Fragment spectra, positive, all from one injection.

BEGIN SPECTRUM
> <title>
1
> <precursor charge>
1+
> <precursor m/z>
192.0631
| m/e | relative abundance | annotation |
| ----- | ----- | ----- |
| 65.038 | 999 | C5H5+ |
| 121.027 | 954 | C7H5O2+ loss of C3H5NO |
| 69.069 | 328 |  |
| 91.051 | 175 |  |
| 78.042 | 168 |  |
| 177.124 | 164 |  |
| 102.031 | 159 |  |
| 107.046 | 159 |  |
| 79.053 | 158 | C6H7+ |
| 134.056 | 158 |  |
| 77.036 | 155 |  |
| 80.023 | 127 |  |
| 55.052 | 118 |  |
| 92.049 | 102 | C6H6N+ |
| 65.073 | 60 |  |
| 138.968 | 60 |  |
| 93.067 | 59 |  |
| 106.061 | 55 |  |
END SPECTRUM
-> Best ion formula, uncertain: C10H10NO3+. This spectrum alone may not be enough to confirm it. Estimated probability 0.66. tR 30.2 min.

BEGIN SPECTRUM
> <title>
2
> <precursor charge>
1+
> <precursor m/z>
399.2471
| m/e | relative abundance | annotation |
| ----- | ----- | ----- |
| 57.069 | 999 | C4H9+ (*CCCC) |
| 199.071 | 560 | C6H16O5P+ |
| 83.084 | 236 | C6H11+ |
| 101.095 | 227 | C6H13O+ (*CCOCCCC) |
| 55.053 | 128 | C4H7+ |
| 143.008 | 122 | C2H8O5P+ |
| 299.158 | 104 | C12H28O6P+ (*OP(=O)(OCCOCCCC)OCCOCCCC) |
| 88.073 | 88 |  |
| 110.102 | 88 |  |
| 98.981 | 87 |  |
| 165.090 | 85 | C10H13O2+ |
| 90.064 | 84 |  |
| 302.737 | 84 |  |
| 283.262 | 83 |  |
| 155.043 | 82 |  |
| 67.055 | 81 |  |
| 135.113 | 80 |  |
| 78.982 | 79 |  |
END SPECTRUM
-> [M+H]+ of C18H39O7P, probably Tri(butoxyethyl)phosphate, CCCCOCCOP(=O)(OCCOCCCC)OCCOCCCC. Class: Organic phosphoric acids and derivatives. Estimated probability 0.80. tR 30.9 min.
Ranked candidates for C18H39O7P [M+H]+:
0.80 Tri(butoxyethyl)phosphate, CCCCOCCOP(=O)(OCCOCCCC)OCCOCCCC
0.04 tris[2-(2-methylpropoxy)ethyl] phosphate, CC(C)COCCOP(=O)(OCCOCC(C)C)OCCOCC(C)C
0.16 other

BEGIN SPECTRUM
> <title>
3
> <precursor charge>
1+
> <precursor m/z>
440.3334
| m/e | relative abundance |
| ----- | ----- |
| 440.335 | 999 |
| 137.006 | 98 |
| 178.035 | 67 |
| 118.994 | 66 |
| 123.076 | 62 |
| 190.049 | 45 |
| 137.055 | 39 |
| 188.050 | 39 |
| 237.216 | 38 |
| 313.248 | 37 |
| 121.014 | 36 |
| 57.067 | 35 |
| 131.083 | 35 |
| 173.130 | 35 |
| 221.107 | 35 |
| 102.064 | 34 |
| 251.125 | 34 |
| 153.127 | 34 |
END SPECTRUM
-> Low-mass fragments fit 153.127 C10H17O+. No confident formula. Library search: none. tR 31.7 min.

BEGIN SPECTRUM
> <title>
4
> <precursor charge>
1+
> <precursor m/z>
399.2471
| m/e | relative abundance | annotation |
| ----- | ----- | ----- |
| 57.069 | 999 | C4H9+ |
| 55.055 | 294 | C4H7+ |
| 83.084 | 284 | C6H11+ |
| 98.982 | 176 |  |
| 95.046 | 140 |  |
| 69.069 | 80 | C5H9+ |
| 113.095 | 77 | C7H13O+ |
| 59.059 | 77 |  |
| 65.036 | 76 |  |
| 107.086 | 76 |  |
| 88.075 | 76 |  |
| 69.033 | 74 | C4H5O+ |
| 135.113 | 74 |  |
| 97.102 | 74 |  |
| 120.043 | 74 |  |
| 149.095 | 74 | C10H13O+ |
| 56.057 | 73 |  |
| 77.036 | 70 |  |
END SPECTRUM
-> [M+H]+ of C18H39O7P; best candidate, uncertain: Tri(butoxyethyl)phosphate, CCCCOCCOP(=O)(OCCOCCCC)OCCOCCCC. Class: Organic phosphoric acids and derivatives. Estimated probability 0.54. tR 30.9 min.
Ranked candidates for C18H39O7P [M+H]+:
0.54 Tri(butoxyethyl)phosphate, CCCCOCCOP(=O)(OCCOCCCC)OCCOCCCC
0.05 tris[2-[(2-methylpropan-2-yl)oxy]ethyl] phosphate, CC(C)(C)OCCOP(=O)(OCCOC(C)(C)C)OCCOC(C)(C)C
0.41 other

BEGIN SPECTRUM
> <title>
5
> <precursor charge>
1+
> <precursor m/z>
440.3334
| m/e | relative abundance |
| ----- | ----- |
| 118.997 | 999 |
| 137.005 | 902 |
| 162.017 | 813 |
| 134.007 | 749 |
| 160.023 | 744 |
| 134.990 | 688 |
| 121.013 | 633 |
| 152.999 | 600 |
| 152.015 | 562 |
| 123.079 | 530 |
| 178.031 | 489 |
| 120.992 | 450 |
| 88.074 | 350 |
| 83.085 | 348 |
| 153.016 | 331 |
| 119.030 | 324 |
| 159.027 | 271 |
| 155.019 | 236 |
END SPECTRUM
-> Best ion formula, uncertain: C25H46NO5+. tR 31.9 min.

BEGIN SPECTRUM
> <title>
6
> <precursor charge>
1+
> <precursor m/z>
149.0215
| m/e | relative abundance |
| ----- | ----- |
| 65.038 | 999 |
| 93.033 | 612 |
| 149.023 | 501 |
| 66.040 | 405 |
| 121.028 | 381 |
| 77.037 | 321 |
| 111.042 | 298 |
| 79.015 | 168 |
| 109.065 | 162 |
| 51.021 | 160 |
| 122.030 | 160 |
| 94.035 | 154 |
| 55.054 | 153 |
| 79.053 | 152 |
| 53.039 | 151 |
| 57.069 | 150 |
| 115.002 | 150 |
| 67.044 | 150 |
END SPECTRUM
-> The ion is C8H5O3+. tR 31.5 min.

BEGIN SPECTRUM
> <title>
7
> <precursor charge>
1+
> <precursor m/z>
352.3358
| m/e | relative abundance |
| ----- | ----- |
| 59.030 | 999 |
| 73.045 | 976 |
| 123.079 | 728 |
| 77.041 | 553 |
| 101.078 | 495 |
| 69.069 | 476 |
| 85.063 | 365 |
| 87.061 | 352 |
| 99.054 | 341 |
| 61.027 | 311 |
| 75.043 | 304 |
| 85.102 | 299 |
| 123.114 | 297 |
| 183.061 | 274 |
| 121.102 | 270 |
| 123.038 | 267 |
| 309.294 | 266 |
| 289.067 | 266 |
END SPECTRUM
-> Low-mass fragments fit 99.054 C4H7N2O+, 75.043 C3H7O2+, 69.069 C5H9+, 61.027 C2H5O2+. No confident formula. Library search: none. tR 30.1 min.

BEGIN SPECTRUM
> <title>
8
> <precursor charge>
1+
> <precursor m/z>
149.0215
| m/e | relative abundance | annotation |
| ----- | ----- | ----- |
| 65.038 | 999 | C5H5+ loss of C3O3 |
| 77.039 | 409 | C6H5+ loss of C2O3 |
| 80.047 | 122 |  |
| 71.028 | 86 |  |
| 53.001 | 85 | C3HO+ loss of C5H4O2 |
| 65.072 | 71 |  |
| 55.016 | 43 |  |
| 77.077 | 32 |  |
END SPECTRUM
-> Best ion formula, uncertain: C8H5O3+. Estimated probability 0.87. tR 31.4 min.

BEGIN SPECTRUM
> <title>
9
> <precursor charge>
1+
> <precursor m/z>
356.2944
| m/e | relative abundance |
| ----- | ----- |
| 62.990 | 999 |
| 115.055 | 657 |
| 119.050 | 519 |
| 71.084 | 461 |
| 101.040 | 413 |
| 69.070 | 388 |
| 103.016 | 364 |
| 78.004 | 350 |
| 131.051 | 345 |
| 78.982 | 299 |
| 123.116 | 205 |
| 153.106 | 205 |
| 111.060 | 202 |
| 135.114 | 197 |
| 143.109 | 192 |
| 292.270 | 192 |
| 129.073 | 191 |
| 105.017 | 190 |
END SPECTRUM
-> Low-mass fragments fit 123.116 C9H15+, 105.017 C3H5O4+, 71.084 C5H11+. No confident formula. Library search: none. tR 31.8 min.

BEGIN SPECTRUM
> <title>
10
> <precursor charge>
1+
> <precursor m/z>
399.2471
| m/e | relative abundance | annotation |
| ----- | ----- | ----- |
| 57.070 | 999 | C4H9+ |
| 199.071 | 700 | C6H16O5P+ |
| 55.054 | 679 | C4H7+ |
| 83.085 | 344 | C6H11+ |
| 101.095 | 234 | C6H13O+ |
| 151.108 | 183 |  |
| 96.043 | 175 |  |
| 143.006 | 174 |  |
| 225.084 | 171 |  |
| 56.059 | 170 |  |
| 283.259 | 168 |  |
| 243.102 | 167 |  |
| 111.078 | 167 |  |
| 330.210 | 146 |  |
| 177.121 | 136 |  |
| 299.156 | 115 |  |
| 255.053 | 105 |  |
| 231.205 | 70 |  |
END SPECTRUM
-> [M+H]+ of C18H39O7P; best candidate, uncertain: Tri(butoxyethyl)phosphate, CCCCOCCOP(=O)(OCCOCCCC)OCCOCCCC. Class: Organic phosphoric acids and derivatives. A better scan would help confirm this. Estimated probability 0.51. tR 30.9 min.
Ranked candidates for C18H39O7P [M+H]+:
0.51 Tri(butoxyethyl)phosphate, CCCCOCCOP(=O)(OCCOCCCC)OCCOCCCC
0.04 tris[2-(2-methylpropoxy)ethyl] phosphate, CC(C)COCCOP(=O)(OCCOCC(C)C)OCCOCC(C)C
0.04 tris(2-butan-2-yloxyethyl) phosphate, CCC(C)OCCOP(=O)(OCCOC(C)CC)OCCOC(C)CC
0.41 other

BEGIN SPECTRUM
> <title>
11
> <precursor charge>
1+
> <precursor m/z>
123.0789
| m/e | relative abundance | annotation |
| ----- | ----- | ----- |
| 77.037 | 999 | C6H5+ loss of C2H6O |
| 55.934 | 557 |  |
| 51.022 | 280 | C4H3+ loss of C4H8O |
| 53.039 | 280 | C4H5+ loss of C4H6O |
| 50.014 | 272 | C4H2+• |
| 64.030 | 269 | C5H4+• |
| 79.053 | 263 | C6H7+ loss of C2H4O |
| 54.936 | 263 |  |
| 55.052 | 187 |  |
| 71.927 | 176 |  |
| 108.923 | 149 |  |
| 65.035 | 118 |  |
| 80.048 | 109 |  |
| 77.075 | 54 |  |
| 65.062 | 44 |  |
| 55.976 | 28 |  |
| 53.069 | 27 |  |
| 64.055 | 22 |  |
END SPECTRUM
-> C8H11O+; most likely C8H10O as [M+H]+. No structure assigned. Estimated probability 0.85. tR 30.2 min.
Ranked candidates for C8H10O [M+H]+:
0.09 2,6-Xylenol, Cc1cccc(C)c1O
0.04 Ethyl phenyl ether, CCOc1ccccc1
0.87 other

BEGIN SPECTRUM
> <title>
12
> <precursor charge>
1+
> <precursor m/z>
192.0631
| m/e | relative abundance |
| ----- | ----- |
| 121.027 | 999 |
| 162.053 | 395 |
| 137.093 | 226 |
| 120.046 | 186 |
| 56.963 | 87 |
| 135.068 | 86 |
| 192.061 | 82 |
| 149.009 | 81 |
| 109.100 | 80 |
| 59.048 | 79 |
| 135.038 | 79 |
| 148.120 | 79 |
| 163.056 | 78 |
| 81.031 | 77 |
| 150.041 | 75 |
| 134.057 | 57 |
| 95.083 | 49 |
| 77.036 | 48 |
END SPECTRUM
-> Mass differences fit CH2O to 162.053. Tentative formulas, best first: C10H10NO3+ (37% of fragment height). If C10H10NO3+: peaks explained: 162.053 C9H8NO2+, 121.027 C7H5O2+. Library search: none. tR 30.2 min.

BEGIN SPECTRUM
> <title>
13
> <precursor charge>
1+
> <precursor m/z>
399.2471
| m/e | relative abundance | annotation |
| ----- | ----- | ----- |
| 57.069 | 999 | C4H9+ |
| 199.071 | 421 | C6H16O5P+ |
| 283.258 | 359 |  |
| 98.982 | 302 |  |
| 59.049 | 235 | C3H7O+ |
| 299.158 | 219 | C12H28O6P+ |
| 83.085 | 173 | C6H11+ |
| 101.095 | 163 | C6H13O+ |
| 121.062 | 146 |  |
| 55.055 | 142 | C4H7+ |
| 125.131 | 130 | C9H17+ |
| 97.064 | 123 | C6H9O+ |
| 221.114 | 121 |  |
| 311.288 | 121 |  |
| 109.097 | 120 |  |
| 163.145 | 119 |  |
| 125.000 | 118 |  |
| 113.058 | 116 |  |
END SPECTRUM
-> [M+H]+ of C18H39O7P; best candidate, uncertain: Tri(butoxyethyl)phosphate, CCCCOCCOP(=O)(OCCOCCCC)OCCOCCCC. Estimated probability 0.62. tR 31.0 min.
Ranked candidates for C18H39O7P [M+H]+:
0.62 Tri(butoxyethyl)phosphate, CCCCOCCOP(=O)(OCCOCCCC)OCCOCCCC
0.05 tris[2-(2-methylpropoxy)ethyl] phosphate, CC(C)COCCOP(=O)(OCCOCC(C)C)OCCOCC(C)C
0.03 tris(4-ethoxybutyl) phosphate, CCOCCCCOP(=O)(OCCCCOCC)OCCCCOCC
0.30 other

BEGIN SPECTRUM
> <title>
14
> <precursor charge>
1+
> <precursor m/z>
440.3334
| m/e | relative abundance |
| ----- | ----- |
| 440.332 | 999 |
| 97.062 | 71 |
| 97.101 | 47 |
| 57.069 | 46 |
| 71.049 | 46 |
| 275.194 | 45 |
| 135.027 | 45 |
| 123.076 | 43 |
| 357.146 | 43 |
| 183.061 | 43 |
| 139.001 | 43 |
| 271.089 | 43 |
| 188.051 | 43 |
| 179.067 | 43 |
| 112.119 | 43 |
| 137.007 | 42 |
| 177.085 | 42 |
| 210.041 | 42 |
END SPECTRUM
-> Low-mass fragments fit 97.101 C7H13+, 71.049 C4H7O+, 57.069 C4H9+. No confident formula. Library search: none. tR 31.5 min.

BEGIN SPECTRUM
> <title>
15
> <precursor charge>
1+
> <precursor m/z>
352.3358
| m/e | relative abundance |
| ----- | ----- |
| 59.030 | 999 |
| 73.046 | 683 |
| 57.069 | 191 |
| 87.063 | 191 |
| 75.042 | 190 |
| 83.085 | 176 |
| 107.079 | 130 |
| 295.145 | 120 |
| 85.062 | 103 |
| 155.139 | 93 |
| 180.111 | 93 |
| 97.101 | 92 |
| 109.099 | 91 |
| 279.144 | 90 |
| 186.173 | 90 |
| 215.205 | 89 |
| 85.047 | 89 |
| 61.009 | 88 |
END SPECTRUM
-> Low-mass fragments fit 97.101 C7H13+, 83.085 C6H11+, 75.042 C3H7O2+, 57.069 C4H9+. No confident formula. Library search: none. tR 30.5 min.

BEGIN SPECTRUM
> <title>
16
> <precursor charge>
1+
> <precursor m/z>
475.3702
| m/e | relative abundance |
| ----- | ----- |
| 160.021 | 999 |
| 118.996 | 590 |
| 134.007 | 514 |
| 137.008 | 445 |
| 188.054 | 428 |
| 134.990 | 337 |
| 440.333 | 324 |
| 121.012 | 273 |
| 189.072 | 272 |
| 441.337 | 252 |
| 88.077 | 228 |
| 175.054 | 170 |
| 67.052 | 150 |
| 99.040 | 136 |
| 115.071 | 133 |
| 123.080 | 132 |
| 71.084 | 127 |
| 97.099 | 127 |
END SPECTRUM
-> Mass differences fit H2O + NH3 to 440.333. Low-mass fragments fit 123.080 C8H11O+, 71.084 C5H11+. No confident formula. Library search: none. tR 31.8 min.

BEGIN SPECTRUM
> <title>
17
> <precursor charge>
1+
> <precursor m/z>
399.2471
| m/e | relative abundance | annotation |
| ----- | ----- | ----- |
| 57.069 | 999 | C4H9+ |
| 88.076 | 343 |  |
| 83.084 | 334 |  |
| 55.053 | 175 | C4H7+ |
| 58.074 | 125 |  |
| 107.085 | 114 | C8H11+ |
| 106.992 | 113 |  |
| 123.038 | 107 |  |
| 98.981 | 104 |  |
| 312.865 | 70 |  |
| 88.115 | 34 |  |
| 205.203 | 31 |  |
| 55.074 | 23 |  |
| 83.110 | 21 |  |
END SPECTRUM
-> [M+H]+ of C18H39O7P; best candidate, uncertain: Tri(butoxyethyl)phosphate, CCCCOCCOP(=O)(OCCOCCCC)OCCOCCCC. A better scan would help confirm this. Estimated probability 0.58. tR 31.0 min.
Ranked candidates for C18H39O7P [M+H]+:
0.58 Tri(butoxyethyl)phosphate, CCCCOCCOP(=O)(OCCOCCCC)OCCOCCCC
0.04 tris[2-(2-methylpropoxy)ethyl] phosphate, CC(C)COCCOP(=O)(OCCOCC(C)C)OCCOCC(C)C
0.03 tris(4-ethoxybutyl) phosphate, CCOCCCCOP(=O)(OCCCCOCC)OCCCCOCC
0.35 other

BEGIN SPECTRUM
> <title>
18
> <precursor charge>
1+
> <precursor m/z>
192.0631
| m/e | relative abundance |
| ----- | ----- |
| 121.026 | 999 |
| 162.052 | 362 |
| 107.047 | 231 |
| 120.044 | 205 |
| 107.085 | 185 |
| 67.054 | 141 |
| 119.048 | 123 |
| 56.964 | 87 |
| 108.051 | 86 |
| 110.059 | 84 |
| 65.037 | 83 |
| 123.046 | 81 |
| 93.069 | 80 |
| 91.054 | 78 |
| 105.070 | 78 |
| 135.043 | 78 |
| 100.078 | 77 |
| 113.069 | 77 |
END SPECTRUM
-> Best ion formula, uncertain: C10H10NO3+. This spectrum alone may not be enough to confirm it. Much of the strong signal is not assigned to this ion. tR 30.3 min.

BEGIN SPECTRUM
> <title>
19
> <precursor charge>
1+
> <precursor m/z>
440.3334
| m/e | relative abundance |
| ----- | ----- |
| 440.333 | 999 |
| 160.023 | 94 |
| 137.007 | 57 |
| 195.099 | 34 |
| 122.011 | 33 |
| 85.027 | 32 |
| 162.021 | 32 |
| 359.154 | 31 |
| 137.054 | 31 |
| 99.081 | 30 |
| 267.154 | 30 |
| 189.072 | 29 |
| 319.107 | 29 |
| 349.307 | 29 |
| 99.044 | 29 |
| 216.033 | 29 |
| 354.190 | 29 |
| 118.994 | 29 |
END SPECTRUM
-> Best ion formula, uncertain: C25H46NO5+. tR 31.9 min.

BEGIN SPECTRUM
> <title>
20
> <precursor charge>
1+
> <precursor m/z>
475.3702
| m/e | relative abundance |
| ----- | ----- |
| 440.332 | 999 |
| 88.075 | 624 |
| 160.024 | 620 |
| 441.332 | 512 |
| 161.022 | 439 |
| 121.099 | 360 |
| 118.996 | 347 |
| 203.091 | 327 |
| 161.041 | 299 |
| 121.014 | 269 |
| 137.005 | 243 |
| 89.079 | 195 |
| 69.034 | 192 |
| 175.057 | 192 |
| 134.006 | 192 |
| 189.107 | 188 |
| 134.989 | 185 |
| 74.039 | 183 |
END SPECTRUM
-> Mass differences fit H2O + NH3 to 440.332. Low-mass fragments fit 88.075 C4H10NO+. No confident formula. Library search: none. tR 31.6 min.

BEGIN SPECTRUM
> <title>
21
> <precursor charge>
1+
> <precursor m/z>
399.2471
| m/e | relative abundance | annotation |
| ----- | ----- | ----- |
| 57.069 | 999 | C4H9+ |
| 55.053 | 494 | C4H7+ |
| 58.074 | 319 |  |
| 128.090 | 167 |  |
| 69.068 | 166 | C5H9+ |
| 88.076 | 163 |  |
| 98.982 | 163 |  |
| 106.994 | 162 |  |
| 170.971 | 162 |  |
| 83.084 | 162 | C6H11+ |
| 58.021 | 98 |  |
| 121.059 | 57 |  |
| 124.997 | 53 |  |
| 55.076 | 30 |  |
| 55.085 | 26 |  |
END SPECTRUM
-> [M+H]+ of C18H39O7P; best candidate, uncertain: Tri(butoxyethyl)phosphate, CCCCOCCOP(=O)(OCCOCCCC)OCCOCCCC. A better scan would help confirm this. Estimated probability 0.58. tR 30.9 min.
Ranked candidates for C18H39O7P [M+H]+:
0.58 Tri(butoxyethyl)phosphate, CCCCOCCOP(=O)(OCCOCCCC)OCCOCCCC
0.08 tris[2-(2-methylpropoxy)ethyl] phosphate, CC(C)COCCOP(=O)(OCCOCC(C)C)OCCOCC(C)C
0.06 tris(2-butan-2-yloxyethyl) phosphate, CCC(C)OCCOP(=O)(OCCOC(C)CC)OCCOC(C)CC
0.28 other

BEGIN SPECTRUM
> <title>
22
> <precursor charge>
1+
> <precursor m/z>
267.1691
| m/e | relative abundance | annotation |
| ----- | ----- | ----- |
| 98.983 | 999 | H4O4P+ |
| 83.084 | 161 | C6H11+ |
| 123.079 | 122 | C8H11O+ |
| 81.070 | 115 | C6H9+ |
| 69.069 | 114 | C5H9+ |
| 121.100 | 110 | C9H13+ |
| 57.069 | 100 | C4H9+ |
| 99.042 | 86 |  |
| 71.086 | 61 | C5H11+ |
| 56.019 | 60 |  |
| 79.052 | 60 |  |
| 109.063 | 55 | C7H9O+ |
| 163.070 | 55 |  |
| 59.047 | 54 |  |
| 73.030 | 54 |  |
| 81.035 | 54 |  |
| 93.067 | 54 |  |
| 99.025 | 51 |  |
END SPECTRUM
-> C12H28O4P+; most likely C12H27O4P as [M+H]+. No structure assigned. Estimated probability 0.84. tR 30.4 min.
Ranked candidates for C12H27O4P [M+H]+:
0.13 Tributyl phosphate, CCCCOP(=O)(OCCCC)OCCCC
0.05 Dodecyl dihydrogen phosphate, CCCCCCCCCCCCOP(=O)(O)O
0.82 other

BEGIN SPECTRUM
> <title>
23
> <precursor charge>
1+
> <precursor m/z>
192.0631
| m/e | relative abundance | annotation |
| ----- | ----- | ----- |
| 65.037 | 999 | C5H5+ |
| 121.026 | 937 |  |
| 93.032 | 505 | C6H5O+ loss of C4H5NO2 |
| 67.054 | 500 | C5H7+ |
| 105.067 | 370 |  |
| 121.044 | 359 |  |
| 104.050 | 267 |  |
| 77.037 | 263 | C6H5+ |
| 135.042 | 261 |  |
| 66.041 | 258 |  |
| 95.047 | 257 | C6H7O+ loss of C4H3NO2 |
| 55.055 | 252 | C4H7+ |
| 107.082 | 250 |  |
| 119.046 | 249 |  |
| 90.046 | 248 | C7H6+• |
| 70.028 | 246 | C3H4NO+ |
| 133.101 | 130 |  |
| 58.066 | 70 |  |
END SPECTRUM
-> Best ion formula, uncertain: C10H10NO3+. This spectrum alone may not be enough to confirm it. Estimated probability 0.52. tR 30.0 min.

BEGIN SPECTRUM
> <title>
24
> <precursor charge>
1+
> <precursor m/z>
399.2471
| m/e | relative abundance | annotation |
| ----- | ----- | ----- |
| 57.069 | 999 | C4H9+ |
| 55.053 | 522 | C4H7+ |
| 112.084 | 196 |  |
| 178.055 | 195 |  |
| 123.116 | 187 | C9H15+ |
| 59.048 | 178 |  |
| 131.083 | 177 |  |
| 81.067 | 176 |  |
| 123.077 | 170 |  |
| 121.097 | 152 |  |
| 226.060 | 142 |  |
| 143.006 | 131 |  |
| 121.838 | 105 |  |
| 109.064 | 98 | C7H9O+ |
| 248.157 | 68 |  |
| 291.243 | 54 |  |
| 335.820 | 21 |  |
END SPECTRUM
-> [M+H]+ of C18H39O7P; best candidate, uncertain: Tri(butoxyethyl)phosphate, CCCCOCCOP(=O)(OCCOCCCC)OCCOCCCC. A better scan would help confirm this. Estimated probability 0.58. tR 31.1 min.
Ranked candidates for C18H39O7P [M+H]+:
0.58 Tri(butoxyethyl)phosphate, CCCCOCCOP(=O)(OCCOCCCC)OCCOCCCC
0.05 tris[2-(2-methylpropoxy)ethyl] phosphate, CC(C)COCCOP(=O)(OCCOCC(C)C)OCCOCC(C)C
0.37 other

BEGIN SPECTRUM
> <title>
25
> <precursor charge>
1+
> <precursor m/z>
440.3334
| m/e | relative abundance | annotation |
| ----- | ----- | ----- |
| 134.007 | 999 |  |
| 118.997 | 945 | C3H3O5+ |
| 160.023 | 858 | C5H6NO5+ |
| 121.011 | 692 | C3H5O5+ |
| 137.006 | 338 |  |
| 178.031 | 266 |  |
| 93.068 | 245 | C7H9+ |
| 67.053 | 242 | C5H7+ |
| 162.027 | 238 |  |
| 110.040 | 152 |  |
| 97.061 | 138 |  |
| 161.043 | 131 | C6H9O5+ |
| 151.146 | 129 | C11H19+ |
| 190.051 | 128 |  |
| 189.052 | 128 | C11H9O3+ |
| 95.084 | 127 | C7H11+ |
| 188.055 | 127 | C7H10NO5+ |
| 115.997 | 127 |  |
END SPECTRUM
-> Best ion formula, uncertain: C25H46NO5+. Estimated probability 0.58. tR 31.3 min.

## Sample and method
Acquired on: 6520 Quadrupole Time-of-Flight LC/MS
Run type: blank
Dataset: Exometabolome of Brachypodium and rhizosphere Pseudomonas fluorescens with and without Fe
